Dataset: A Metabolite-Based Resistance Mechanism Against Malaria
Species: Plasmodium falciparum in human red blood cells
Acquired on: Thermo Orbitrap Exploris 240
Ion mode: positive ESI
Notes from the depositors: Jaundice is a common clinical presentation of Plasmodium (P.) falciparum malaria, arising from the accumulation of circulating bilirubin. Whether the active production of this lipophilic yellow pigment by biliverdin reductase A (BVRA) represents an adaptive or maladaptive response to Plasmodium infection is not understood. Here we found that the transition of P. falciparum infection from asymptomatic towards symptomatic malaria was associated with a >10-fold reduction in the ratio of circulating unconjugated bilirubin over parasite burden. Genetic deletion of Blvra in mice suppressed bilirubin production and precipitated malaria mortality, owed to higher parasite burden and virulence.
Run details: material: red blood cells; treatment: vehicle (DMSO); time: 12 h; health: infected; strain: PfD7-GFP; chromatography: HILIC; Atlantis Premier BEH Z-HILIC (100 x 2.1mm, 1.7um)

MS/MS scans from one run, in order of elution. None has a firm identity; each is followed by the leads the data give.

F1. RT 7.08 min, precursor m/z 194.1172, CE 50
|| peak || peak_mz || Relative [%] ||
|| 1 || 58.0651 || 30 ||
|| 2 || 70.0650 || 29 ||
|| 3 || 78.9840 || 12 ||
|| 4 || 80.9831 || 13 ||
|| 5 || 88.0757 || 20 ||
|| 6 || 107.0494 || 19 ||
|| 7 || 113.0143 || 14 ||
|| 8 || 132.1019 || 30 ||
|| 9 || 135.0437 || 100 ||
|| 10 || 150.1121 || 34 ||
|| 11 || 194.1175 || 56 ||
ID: Losses from the precursor: C3H9N to 135.0437. Low-mass fragments fit 107.0494 C7H7O+, 88.0757 C4H10NO+, 70.0650 C4H8N+, 58.0651 C3H8N+. The spectrum may be mixed.

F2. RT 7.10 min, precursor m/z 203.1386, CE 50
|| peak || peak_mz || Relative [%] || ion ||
|| 1 || 72.0443 || 5 || C3H6NO+ ||
|| 2 || 100.0756 || 100 || C5H10NO+ ||
|| 3 || 126.0912 || 9 || C7H12NO+ (C2H7NO2 lost) ||
|| 4 || 203.1388 || 16 || C9H19N2O3+ (precursor) ||
ID: Tentatively N-Acetylisoputreanine, CC(=O)NCCCNCCCC(=O)O (C9H18N2O3, [M+H]+). Likely class: Carboxylic acids and derivatives.
Structure candidates for C9H18N2O3 [M+H]+, most likely first: N-Acetylisoputreanine, CC(=O)NCCCNCCCC(=O)O: 68%; not listed: 32%

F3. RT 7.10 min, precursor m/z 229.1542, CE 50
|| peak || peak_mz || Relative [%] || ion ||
|| 1 || 58.0649 || 6 || C3H8N+ ||
|| 2 || 59.0726 || 2 ||  ||
|| 3 || 60.0807 || 11 || C3H10N+ ||
|| 4 || 68.0495 || 3 || C4H6N+ ||
|| 5 || 70.0650 || 55 || C4H8N+ ||
|| 6 || 114.0548 || 6 || C5H8NO2+ ||
|| 7 || 124.0749 || 4 || C7H10NO+ ||
|| 8 || 142.0860 || 42 || C7H12NO2+ (C4H9NO lost) ||
|| 9 || 229.1544 || 100 || C11H21N2O3+ (precursor) ||
ID: Tentatively Tmap, CC(C(=O)N1CCCC1C(=O)[O-])[N+](C)(C)C (C11H21N2O3, [M]+). Likely class: Carboxylic acids and derivatives.
Structure candidates for C11H20N2O3 [M]+, most likely first: Tmap, CC(C(=O)N1CCCC1C(=O)[O-])[N+](C)(C)C: 70%; not listed: 30%

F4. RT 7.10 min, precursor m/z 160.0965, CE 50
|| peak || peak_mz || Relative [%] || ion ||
|| 1 || 58.0651 || 5 || C3H8N+ ||
|| 2 || 71.0940 || 5 ||  ||
|| 3 || 88.0754 || 23 || C4H10NO+ (C3H4O2 lost) ||
|| 4 || 120.8758 || 5 ||  ||
|| 5 || 160.0966 || 100 || C7H14NO3+ (precursor) ||
ID: Ion C7H14NO3+, likely [M+H]+ of C7H13NO3; structure open.
Structure candidates for C7H13NO3 [M+H]+, most likely first: ethyl morpholine-4-carboxylate, CCOC(=O)N1CCOCC1: 10%; 3,7,9-trioxabicyclo[3.3.1]nonan-1-ylmethanamine, NCC12COCC(COC1)O2: 4%; not listed: 86%

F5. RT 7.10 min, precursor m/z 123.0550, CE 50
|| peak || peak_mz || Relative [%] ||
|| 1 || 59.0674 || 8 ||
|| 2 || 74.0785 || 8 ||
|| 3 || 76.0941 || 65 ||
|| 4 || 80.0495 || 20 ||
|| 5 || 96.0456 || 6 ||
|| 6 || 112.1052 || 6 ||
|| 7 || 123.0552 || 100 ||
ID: Tentative composition C6H7N2O+. May be an in-source fragment.

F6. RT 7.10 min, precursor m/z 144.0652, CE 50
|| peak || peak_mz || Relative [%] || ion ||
|| 1 || 58.0651 || 48 || C3H8N+ (C3H2O3 lost) ||
|| 2 || 72.0809 || 100 || C4H10N+ (C2O3 lost) ||
|| 3 || 82.0195 || 26 ||  ||
|| 4 || 144.0660 || 71 || C6H10NO3+ (precursor) ||
ID: Ion C6H10NO3+, likely [M+H]+ of C6H9NO3; structure open. The spectrum may be mixed.
Structure candidates for C6H9NO3 [M+H]+, most likely first: Trimethadione, CN1C(=O)OC(C)(C)C1=O: 48%; CN1CC2OC(=O)OC2C1: 3%; not listed: 49%

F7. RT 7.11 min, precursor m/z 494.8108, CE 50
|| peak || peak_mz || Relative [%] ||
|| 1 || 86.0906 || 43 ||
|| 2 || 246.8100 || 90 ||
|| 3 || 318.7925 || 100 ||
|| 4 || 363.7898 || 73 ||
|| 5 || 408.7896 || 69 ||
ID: Reads as inorganic or metal-containing ion.

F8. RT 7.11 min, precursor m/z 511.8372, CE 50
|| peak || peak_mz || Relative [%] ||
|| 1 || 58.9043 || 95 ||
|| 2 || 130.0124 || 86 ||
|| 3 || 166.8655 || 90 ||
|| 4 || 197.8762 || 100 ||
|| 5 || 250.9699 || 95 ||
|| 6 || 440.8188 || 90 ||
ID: Reads as inorganic or metal-containing ion.

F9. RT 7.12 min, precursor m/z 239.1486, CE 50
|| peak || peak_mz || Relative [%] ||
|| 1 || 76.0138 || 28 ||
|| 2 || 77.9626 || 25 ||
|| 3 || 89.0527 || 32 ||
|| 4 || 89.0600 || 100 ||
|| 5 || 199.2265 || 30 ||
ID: Ion C10H23O6+, likely [M+H]+ of C10H22O6; structure open.

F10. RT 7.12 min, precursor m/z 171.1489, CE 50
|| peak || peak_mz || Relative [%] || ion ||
|| 1 || 46.0652 || 86 || C2H8N+ ||
|| 2 || 72.0445 || 100 || C3H6NO+ (C6H13N lost) ||
|| 3 || 89.0710 || 50 || C3H9N2O+ (C6H10 lost) ||
|| 4 || 150.8364 || 25 ||  ||
|| 5 || 163.8960 || 23 ||  ||
|| 6 || 171.1487 || 30 || C9H19N2O+ (precursor) ||
ID: Ion C9H19N2O+, likely [M+H]+ of C9H18N2O; structure open. Likely class: Organic carbonic acids and derivatives.
Structure candidates for C9H18N2O [M+H]+, most likely first: 3-Cyclohexyl-1,1-dimethylurea, CN(C)C(=O)NC1CCCCC1: 16%; not listed: 84%

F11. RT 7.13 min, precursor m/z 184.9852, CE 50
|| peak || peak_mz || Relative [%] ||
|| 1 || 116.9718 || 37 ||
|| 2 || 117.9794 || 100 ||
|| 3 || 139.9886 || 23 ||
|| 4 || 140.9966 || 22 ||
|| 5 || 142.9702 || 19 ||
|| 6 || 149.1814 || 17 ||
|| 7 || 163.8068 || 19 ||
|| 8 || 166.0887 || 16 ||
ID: Reads as inorganic or metal-containing ion.

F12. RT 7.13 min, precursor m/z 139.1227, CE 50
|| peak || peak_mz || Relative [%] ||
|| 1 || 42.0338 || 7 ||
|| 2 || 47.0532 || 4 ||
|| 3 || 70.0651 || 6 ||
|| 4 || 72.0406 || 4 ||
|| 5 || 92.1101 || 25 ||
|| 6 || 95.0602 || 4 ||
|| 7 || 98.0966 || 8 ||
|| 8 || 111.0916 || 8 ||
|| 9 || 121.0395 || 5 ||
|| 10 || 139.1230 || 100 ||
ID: Composition C8H15N2+; not identified further.

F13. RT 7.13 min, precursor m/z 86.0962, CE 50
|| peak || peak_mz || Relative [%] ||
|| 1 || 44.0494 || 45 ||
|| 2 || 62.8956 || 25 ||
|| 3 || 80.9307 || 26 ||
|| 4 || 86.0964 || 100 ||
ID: Composition C5H12N+; not identified further. May be an in-source fragment.

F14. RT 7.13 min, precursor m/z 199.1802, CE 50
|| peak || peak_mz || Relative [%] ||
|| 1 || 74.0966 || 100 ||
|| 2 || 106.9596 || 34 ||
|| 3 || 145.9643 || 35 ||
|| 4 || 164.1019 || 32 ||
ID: Tentative composition C11H23N2O+. Some main peaks are unassigned, so the spectrum may be mixed.

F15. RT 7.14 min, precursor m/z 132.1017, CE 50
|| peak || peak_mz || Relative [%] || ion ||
|| 1 || 44.0494 || 9 || C2H6N+ (C4H8O2 lost) ||
|| 2 || 69.0700 || 7 || C5H9+ (CH5NO2 lost) ||
|| 3 || 86.0963 || 100 || C5H12N+ (CH2O2 lost) ||
|| 4 || 132.1021 || 5 || C6H14NO2+ (precursor) ||
ID: Likely Leucine, CC(C)CC(N)C(=O)O or a close isomer (C6H13NO2, [M+H]+). Likely class: Carboxylic acids and derivatives.
Structure candidates for C6H13NO2 [M+H]+, most likely first: Leucine, CC(C)CC(N)C(=O)O: 41%; not listed: 59%

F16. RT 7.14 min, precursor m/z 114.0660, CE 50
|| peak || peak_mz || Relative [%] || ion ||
|| 1 || 44.0494 || 100 || C2H6N+ (C2H2N2O lost) ||
|| 2 || 72.0809 || 16 ||  ||
|| 3 || 86.0712 || 9 || C3H8N3+ (CO lost) ||
|| 4 || 114.0659 || 90 || C4H8N3O+ (precursor) ||
ID: Likely Creatinine, CN1CC(=O)NC1=N (C4H7N3O, [M+H]+). Likely class: Carboxylic acids and derivatives.
Structure candidates for C4H7N3O [M+H]+, most likely first: Creatinine, CN1CC(=O)NC1=N: 87%; not listed: 13%

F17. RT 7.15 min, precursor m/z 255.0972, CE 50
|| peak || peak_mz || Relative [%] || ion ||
|| 1 || 56.9294 || 12 ||  ||
|| 2 || 73.8870 || 12 ||  ||
|| 3 || 83.1107 || 12 ||  ||
|| 4 || 123.0552 || 100 || C6H7N2O+ ||
ID: Tentative composition C11H15N2O5+.

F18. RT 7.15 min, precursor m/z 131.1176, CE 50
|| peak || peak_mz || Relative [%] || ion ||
|| 1 || 56.0374 || 10 ||  ||
|| 2 || 65.9523 || 8 ||  ||
|| 3 || 84.0810 || 8 || C5H10N+ (CH5NO lost) ||
|| 4 || 85.0843 || 21 ||  ||
|| 5 || 86.0963 || 10 || C5H12N+ (CH3NO lost) ||
|| 6 || 88.0759 || 10 || C4H10NO+ (C2H5N lost) ||
|| 7 || 131.1177 || 100 || C6H15N2O+ (precursor) ||
ID: Tentative composition C6H15N2O+.
Structure candidates for C6H14N2O [M+H]+, most likely first: isoleucinamide, CCC(C)C(N)C(N)=O: 15%; 2-(dimethylamino)butanamide, CCC(C(N)=O)N(C)C: 5%; (piperidin-1-ylamino)methanol, OCNN1CCCCC1: 4%; not listed: 76%

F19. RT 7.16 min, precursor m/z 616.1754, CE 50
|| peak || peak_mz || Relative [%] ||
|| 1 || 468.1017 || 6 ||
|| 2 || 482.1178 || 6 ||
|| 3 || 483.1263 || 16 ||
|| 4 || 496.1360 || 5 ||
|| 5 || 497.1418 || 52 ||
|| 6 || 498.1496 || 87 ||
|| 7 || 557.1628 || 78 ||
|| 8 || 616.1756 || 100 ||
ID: Formula candidates: C24H36NNaO14P+, score 0.32.

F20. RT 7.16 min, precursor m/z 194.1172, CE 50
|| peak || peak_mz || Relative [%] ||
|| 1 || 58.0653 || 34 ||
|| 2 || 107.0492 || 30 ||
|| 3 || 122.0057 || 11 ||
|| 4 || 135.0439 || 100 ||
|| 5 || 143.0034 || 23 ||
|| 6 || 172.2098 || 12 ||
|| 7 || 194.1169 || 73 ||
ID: Losses from the precursor: C3H9N to 135.0439. Low-mass fragments fit 107.0492 C7H7O+, 58.0653 C3H8N+.

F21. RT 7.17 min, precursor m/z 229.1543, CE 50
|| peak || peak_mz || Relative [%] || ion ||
|| 1 || 58.0651 || 10 || C3H8N+ ||
|| 2 || 60.0807 || 7 || C3H10N+ ||
|| 3 || 70.0650 || 40 || C4H8N+ ||
|| 4 || 96.0807 || 2 || C6H10N+ ||
|| 5 || 98.0599 || 2 || C5H8NO+ ||
|| 6 || 114.0547 || 4 || C5H8NO2+ ||
|| 7 || 114.0911 || 2 || C6H12NO+ ||
|| 8 || 124.0757 || 4 || C7H10NO+ ||
|| 9 || 142.0861 || 33 || C7H12NO2+ (C4H9NO lost) ||
|| 10 || 229.1546 || 100 || C11H21N2O3+ (precursor) ||
ID: Tentatively Tmap, CC(C(=O)N1CCCC1C(=O)[O-])[N+](C)(C)C (C11H21N2O3, [M]+). Likely class: Carboxylic acids and derivatives.
Structure candidates for C11H20N2O3 [M]+, most likely first: Tmap, CC(C(=O)N1CCCC1C(=O)[O-])[N+](C)(C)C: 69%; not listed: 31%

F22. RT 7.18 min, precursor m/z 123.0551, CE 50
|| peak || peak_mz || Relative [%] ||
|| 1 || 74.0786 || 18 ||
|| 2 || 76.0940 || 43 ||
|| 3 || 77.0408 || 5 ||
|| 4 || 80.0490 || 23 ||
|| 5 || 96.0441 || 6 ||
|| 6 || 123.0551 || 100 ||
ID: Tentative composition C6H7N2O+. May be an in-source fragment.

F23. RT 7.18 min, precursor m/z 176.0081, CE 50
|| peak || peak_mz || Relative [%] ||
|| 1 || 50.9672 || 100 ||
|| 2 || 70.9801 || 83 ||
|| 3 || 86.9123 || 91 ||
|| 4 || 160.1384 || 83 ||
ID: Reads as inorganic or metal-containing ion. The spectrum may be mixed.

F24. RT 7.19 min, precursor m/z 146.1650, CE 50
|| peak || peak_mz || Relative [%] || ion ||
|| 1 || 51.9712 || 9 ||  ||
|| 2 || 58.0654 || 12 || C3H8N+ (C4H12N2 lost) ||
|| 3 || 60.0808 || 23 || C3H10N+ (C4H10N2 lost) ||
|| 4 || 69.9655 || 9 ||  ||
|| 5 || 72.0808 || 100 || C4H10N+ (piece *CCCCN) ||
|| 6 || 73.0106 || 9 ||  ||
|| 7 || 86.0960 || 13 || C5H12N+ (C2H8N2 lost) ||
|| 8 || 87.0439 || 45 ||  ||
|| 9 || 100.0755 || 31 ||  ||
|| 10 || 112.1123 || 20 ||  ||
ID: Likely spermidine, NCCCCNCCCN (C7H19N3, [M+H]+). Likely class: Organonitrogen compounds. The spectrum may be mixed.
Structure candidates for C7H19N3 [M+H]+, most likely first: spermidine, NCCCCNCCCN: 90%; not listed: 10%

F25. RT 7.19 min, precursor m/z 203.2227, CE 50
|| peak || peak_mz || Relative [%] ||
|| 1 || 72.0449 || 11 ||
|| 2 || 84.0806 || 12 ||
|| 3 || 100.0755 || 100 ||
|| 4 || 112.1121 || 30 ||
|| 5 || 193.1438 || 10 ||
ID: Composition C10H27N4+; not identified further. The spectrum may be mixed.

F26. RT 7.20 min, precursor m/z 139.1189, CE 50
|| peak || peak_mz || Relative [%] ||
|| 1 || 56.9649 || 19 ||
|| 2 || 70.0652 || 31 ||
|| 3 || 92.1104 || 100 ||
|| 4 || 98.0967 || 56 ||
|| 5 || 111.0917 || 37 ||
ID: Not annotated. The spectrum may be mixed.

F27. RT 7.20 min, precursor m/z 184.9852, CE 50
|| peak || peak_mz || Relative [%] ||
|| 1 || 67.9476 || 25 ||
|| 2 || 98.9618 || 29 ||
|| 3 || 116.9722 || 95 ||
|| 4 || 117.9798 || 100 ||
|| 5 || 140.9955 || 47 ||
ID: Reads as inorganic or metal-containing ion.

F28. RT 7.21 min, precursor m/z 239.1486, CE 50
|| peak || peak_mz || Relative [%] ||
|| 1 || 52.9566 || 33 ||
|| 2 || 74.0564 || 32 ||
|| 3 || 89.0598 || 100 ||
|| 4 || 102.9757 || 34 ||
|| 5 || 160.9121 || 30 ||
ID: Tentative composition C10H23O6+.

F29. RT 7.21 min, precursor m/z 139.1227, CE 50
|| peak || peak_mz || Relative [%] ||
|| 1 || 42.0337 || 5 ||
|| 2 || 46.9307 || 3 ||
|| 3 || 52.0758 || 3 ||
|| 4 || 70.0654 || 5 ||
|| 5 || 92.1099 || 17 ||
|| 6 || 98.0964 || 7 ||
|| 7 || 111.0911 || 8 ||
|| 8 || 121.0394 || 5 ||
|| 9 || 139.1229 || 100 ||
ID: Composition C8H15N2+; not identified further.
